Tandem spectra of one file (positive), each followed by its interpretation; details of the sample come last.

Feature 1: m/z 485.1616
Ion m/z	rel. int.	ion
95.086	5	C7H11+
107.050	21	C7H7O+
121.065	8	C8H9O+
133.064	5	C9H9O+
141.019	6	C6H5O4+
147.045	11	C9H7O2+
153.019	11	C7H5O4+
165.019	100	C8H5O4+
183.030	32	C8H7O5+
213.092	7	C14H13O2+
273.076	14	C15H13O5+
285.076	46	C16H13O5+
379.117	11	C22H19O6+
485.159	11	precursor
ID: Tentative composition C29H25O7+. Retention time: 363 s.

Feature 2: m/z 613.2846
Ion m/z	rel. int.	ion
105.070	12	C8H9+
126.022	78	C2H8NO3S+
159.117	13	C12H15+
199.149	15	C15H19+
208.064	16	C7H14NO4S+
209.133	25
213.165	16	C16H21+
227.143	18	C16H19O+
319.243	25
337.253	45
462.268	100
480.279	51
498.289	44	C23H48NO6S2+
516.300	18	C26H46NO7S+
ID: Tentatively 3-Sulfocholyltaurine, CC(CCC(=O)NCCS(=O)(=O)O)C1CCC2C3C(O)CC4CC(OS(=O)(=O)O)CCC4(C)C3CC(O)C12C or a related isomer (C26H45NO10S2, [M+NH4]+). Likely class: Steroids and steroid derivatives. Retention time: 361 s.
Structure candidates for C26H45NO10S2 [M+NH4]+, most likely first: 3-Sulfocholyltaurine, CC(CCC(=O)NCCS(=O)(=O)O)C1CCC2C3C(O)CC4CC(OS(=O)(=O)O)CCC4(C)C3CC(O)C12C, p=0.26 | CC(CCC(=O)NCCS(=O)(=O)O)C1CCC2C3C(OS(=O)(=O)O)CC4CC(O)CCC4(C)C3CC(O)C12C, p=0.16 | none of these, p=0.58

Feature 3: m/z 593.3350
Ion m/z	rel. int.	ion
136.076	10	C8H10NO+
164.071	13	C9H10NO2+
180.102	31	C10H14NO2+
211.123	8	C14H15N2+
225.139	10	C15H17N2+
269.128	7	C16H17N2O2+
270.136	7	C13H20NO5+
285.160	38	C17H21N2O2+
303.171	16	C17H23N2O3+
343.165	47	C19H23N2O4+
344.173	100
468.249	15	C26H34N3O5+
469.258	12	C28H37O6+
593.334	90	precursor
ID: Ion C33H45N4O6+, likely [M+H]+ of C33H44N4O6; structure open. Likely class: Tetrapyrroles and derivatives. Retention time: 360 s.
Structure candidates for C33H44N4O6 [M+H]+, most likely first: CCC1=C(C)C(CC2=NC(=Cc3[nH]c(CC4NC(=O)C(C)C4CC)c(C)c3CCC(=O)O)C(CCC(=O)O)=C2C)NC1=O (in silico), p=0.17 | none of these, p=0.83

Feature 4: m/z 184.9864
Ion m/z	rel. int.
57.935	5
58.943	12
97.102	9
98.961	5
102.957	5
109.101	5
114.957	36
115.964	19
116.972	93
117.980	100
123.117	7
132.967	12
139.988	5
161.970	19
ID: Reads as inorganic or metal-containing ion. Retention time: 363 s.

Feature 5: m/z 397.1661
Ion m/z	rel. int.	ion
79.054	10	C6H7+
107.049	100	C7H7O+
133.065	18	C9H9O+
135.044	12	C8H7O2+
153.055	29	C8H9O3+
165.055	51	C9H9O3+
167.071	9	C9H11O3+
179.071	12	C10H11O3+
259.096	13	C15H15O4+
272.128	19
273.113	27	C16H17O4+
285.113	28	C17H17O4+
379.156	15	C23H23O5+
397.166	10	precursor
ID: Composition C23H25O6+; not identified further. This scan alone may not settle the call. Retention time: 362 s.

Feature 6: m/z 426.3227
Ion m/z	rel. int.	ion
81.070	10	C6H9+
93.070	8	C7H9+
105.070	14	C8H9+
107.086	15	C8H11+
119.086	12	C9H11+
121.102	9	C9H13+
133.101	9	C10H13+
145.102	13	C11H13+
147.118	12	C11H15+
159.117	11	C12H15+
161.133	12	C12H17+
213.165	9	C16H21+
355.264	55	C24H35O2+
373.274	100	C24H37O3+
ID: Ion C24H44NO5+, likely [M+NH4]+ of C24H40O5; structure open. Likely class: Steroids and steroid derivatives. This scan alone may not settle the call. Retention time: 368 s.

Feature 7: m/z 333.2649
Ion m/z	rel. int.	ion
55.055	15	C4H7+
67.054	69	C5H7+
69.070	22	C5H9+
79.054	17	C6H7+
81.070	65	C6H9+
93.070	18	C7H9+
95.086	60	C7H11+
107.086	21	C8H11+
109.102	16	C8H13+
121.102	16	C9H13+
137.060	22	C8H9O2+
167.071	18
261.221	17	C18H29O+
279.232	100	C18H31O2+
ID: Tentative composition C18H37O5+. Another ion of the same compound would help confirm this. Retention time: 357 s.

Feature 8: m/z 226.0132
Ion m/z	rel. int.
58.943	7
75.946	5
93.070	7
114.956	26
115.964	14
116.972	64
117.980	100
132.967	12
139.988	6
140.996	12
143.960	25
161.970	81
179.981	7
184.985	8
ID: Reads as inorganic or metal-containing ion. Retention time: 360 s.

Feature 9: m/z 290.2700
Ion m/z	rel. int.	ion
56.050	9	C3H6N+
57.070	8	C4H9+
58.066	5	C3H8N+
60.045	2	C2H6NO+
71.086	4	C5H11+
74.060	10	C3H8NO+
86.060	2	C4H8NO+
88.076	32	C4H10NO+
118.087	5	C5H12NO2+
122.082	5	C4H12NO3+
169.086	1
242.248	35	C15H32NO+
272.259	2	C16H34NO2+
290.270	100	precursor
ID: Ion C16H36NO3+, likely [M+H]+ of C16H35NO3; structure open. Likely class: Organonitrogen compounds. Retention time: 367 s.
Structure candidates for C16H35NO3 [M+H]+, most likely first: N,N-bis(2-hydroxyethyl)dodecan-1-amine oxide, CCCCCCCCCCCC[N+]([O-])(CCO)CCO, p=0.49 | none of these, p=0.51

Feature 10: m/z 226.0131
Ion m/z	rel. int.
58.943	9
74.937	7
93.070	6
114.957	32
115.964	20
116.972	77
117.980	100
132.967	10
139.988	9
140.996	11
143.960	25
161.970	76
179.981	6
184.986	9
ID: Reads as inorganic or metal-containing ion. Retention time: 364 s.

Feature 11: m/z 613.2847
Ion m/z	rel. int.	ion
105.070	13	C8H9+
126.022	73	C2H8NO3S+
157.101	13	C12H13+
159.118	13	C12H15+
199.149	13	C15H19+
208.064	13	C7H14NO4S+
209.133	19
227.144	15	C16H19O+
319.243	20
337.253	32
462.268	100
480.279	59
498.290	44	C23H48NO6S2+
516.300	19	C26H46NO7S+
ID: Tentatively 3-Sulfocholyltaurine, CC(CCC(=O)NCCS(=O)(=O)O)C1CCC2C3C(O)CC4CC(OS(=O)(=O)O)CCC4(C)C3CC(O)C12C or a related isomer (C26H45NO10S2, [M+NH4]+). Retention time: 357 s.
Structure candidates for C26H45NO10S2 [M+NH4]+, most likely first: 3-Sulfocholyltaurine, CC(CCC(=O)NCCS(=O)(=O)O)C1CCC2C3C(O)CC4CC(OS(=O)(=O)O)CCC4(C)C3CC(O)C12C, p=0.26 | CC(CCC(=O)NCCS(=O)(=O)O)C1CCC2C3C(OS(=O)(=O)O)CC4CC(O)CCC4(C)C3CC(O)C12C, p=0.16 | none of these, p=0.58

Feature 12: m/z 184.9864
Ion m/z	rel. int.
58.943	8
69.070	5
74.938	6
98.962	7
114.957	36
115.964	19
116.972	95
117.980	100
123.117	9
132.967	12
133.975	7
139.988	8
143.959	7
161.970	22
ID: Reads as inorganic or metal-containing ion. Retention time: 360 s.

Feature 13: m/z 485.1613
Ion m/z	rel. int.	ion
95.085	5	C7H11+
107.049	19	C7H7O+
119.086	8	C9H11+
121.065	7	C8H9O+
141.019	7	C6H5O4+
147.045	10	C9H7O2+
153.019	11	C7H5O4+
165.019	100	C8H5O4+
183.029	36	C8H7O5+
213.092	10	C14H13O2+
273.076	9	C15H13O5+
285.076	66	C16H13O5+
379.119	13	C22H19O6+
485.160	16	precursor
ID: Tentative composition C29H25O7+. Retention time: 359 s.

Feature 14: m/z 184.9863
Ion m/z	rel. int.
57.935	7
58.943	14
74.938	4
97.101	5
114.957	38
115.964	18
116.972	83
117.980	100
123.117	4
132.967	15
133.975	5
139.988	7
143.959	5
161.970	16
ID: Reads as inorganic or metal-containing ion. Retention time: 368 s.

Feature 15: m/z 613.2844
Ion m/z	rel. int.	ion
126.022	74	C2H8NO3S+
145.101	12	C11H13+
157.102	11	C12H13+
199.148	12	C15H19+
208.064	16	C7H14NO4S+
209.133	22
213.164	11	C16H21+
227.144	18	C16H19O+
319.242	22
337.253	33
462.268	100
480.279	56
498.289	45	C23H48NO6S2+
516.300	18	C26H46NO7S+
ID: Tentatively 3-Sulfocholyltaurine, CC(CCC(=O)NCCS(=O)(=O)O)C1CCC2C3C(O)CC4CC(OS(=O)(=O)O)CCC4(C)C3CC(O)C12C or a related isomer (C26H45NO10S2, [M+NH4]+). Retention time: 365 s.
Structure candidates for C26H45NO10S2 [M+NH4]+, most likely first: 3-Sulfocholyltaurine, CC(CCC(=O)NCCS(=O)(=O)O)C1CCC2C3C(O)CC4CC(OS(=O)(=O)O)CCC4(C)C3CC(O)C12C, p=0.26 | CC(CCC(=O)NCCS(=O)(=O)O)C1CCC2C3C(OS(=O)(=O)O)CC4CC(O)CCC4(C)C3CC(O)C12C, p=0.16 | none of these, p=0.58

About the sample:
Organism: Mus musculus
Instrument: Q Exactive
Title: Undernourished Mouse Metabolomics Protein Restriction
